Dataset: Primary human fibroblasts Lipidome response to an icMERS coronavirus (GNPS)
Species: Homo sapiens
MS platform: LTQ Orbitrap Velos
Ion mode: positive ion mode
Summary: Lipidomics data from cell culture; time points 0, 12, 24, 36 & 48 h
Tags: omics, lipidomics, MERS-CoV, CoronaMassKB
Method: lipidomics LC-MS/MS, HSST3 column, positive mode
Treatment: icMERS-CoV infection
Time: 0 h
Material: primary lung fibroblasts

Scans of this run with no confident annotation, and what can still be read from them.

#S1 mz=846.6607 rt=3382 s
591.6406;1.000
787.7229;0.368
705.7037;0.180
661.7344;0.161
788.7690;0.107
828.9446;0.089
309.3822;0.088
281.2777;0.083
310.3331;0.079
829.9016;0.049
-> Best ion formula, uncertain: C54H88NO6+. This scan alone may not settle the call.

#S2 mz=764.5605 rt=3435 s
378.3373;1.000 <C24H44NO2+>
387.3784;0.486
746.6897;0.186
404.3373;0.113
378.9747;0.064
623.6487;0.054
184.0898;0.037
579.6781;0.021
361.3512;0.019
185.1132;0.018
-> Ion C44H79NO7P+, likely [M+H-H2O]+ of C44H80NO8P; structure open.

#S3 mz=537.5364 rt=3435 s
282.2795;1.000 <C18H36NO+>
299.3059;0.263 <C18H39N2O+>
281.2956;0.198 <C18H37N2+>
310.3109;0.073 <C20H40NO+>
254.2481;0.067 <C16H32NO+>
271.2747;0.018
327.3376;0.017
309.3265;0.014
299.0622;0.013
253.2639;0.012
-> Ion C34H69N2O2+, likely [M+H]+ of C34H68N2O2; structure open. Class: Fatty Acyls.
Chance of each structure for C34H68N2O2 [M+H]+: N-[2-(hexadecanoylamino)ethyl]hexadecanamide, CCCCCCCCCCCCCCCC(=O)NCCNC(=O)CCCCCCCCCCCCCCC, p=0.30; CCCCCCCCCCCCCCCCCC(=O)NCCNC(=O)CCCCCCCCCCCCC (in silico), p=0.04; none of these, p=0.66

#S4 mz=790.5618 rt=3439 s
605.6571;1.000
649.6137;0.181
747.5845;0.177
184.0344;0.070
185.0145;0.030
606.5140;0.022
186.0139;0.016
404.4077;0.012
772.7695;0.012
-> Best ion formula, uncertain: C42H81NO10P+. This scan alone may not settle the call. Much of the strong signal is not assigned to this ion.

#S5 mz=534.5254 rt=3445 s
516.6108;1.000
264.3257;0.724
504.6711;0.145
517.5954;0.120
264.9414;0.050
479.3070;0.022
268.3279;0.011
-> The ion is C35H68NO2+. This scan alone may not settle the call. Much of the strong signal is not assigned to this ion.

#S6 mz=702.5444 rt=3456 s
364.3023;1.000 <C26H38N+>
390.2970;0.314
339.3182;0.252
684.5838;0.192
313.3110;0.056 <C20H41O2+>
391.0074;0.016
561.5986;0.013
339.9208;0.012
266.3113;0.012
-> The ion is C39H77NO7P+. Class: Glycerophospholipids. This scan alone may not settle the call.

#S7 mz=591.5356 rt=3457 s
535.3347;1.000
591.5353;0.845 <precursor>
95.0858;0.321 <C7H11+>
109.1014;0.240 <C8H13+>
97.1014;0.200 <C7H13+>
121.1014;0.151 <C9H13+>
135.1170;0.136 <C10H15+>
123.1170;0.136 <C9H15+>
265.2529;0.116 <C18H33O+>
111.1171;0.109 <C8H15+>
-> The ion is C38H71O4+.

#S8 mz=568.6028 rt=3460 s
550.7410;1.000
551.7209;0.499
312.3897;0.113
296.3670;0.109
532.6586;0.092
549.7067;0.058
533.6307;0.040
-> Best ion formula, uncertain: C37H78NO2+. This scan alone may not settle the call.
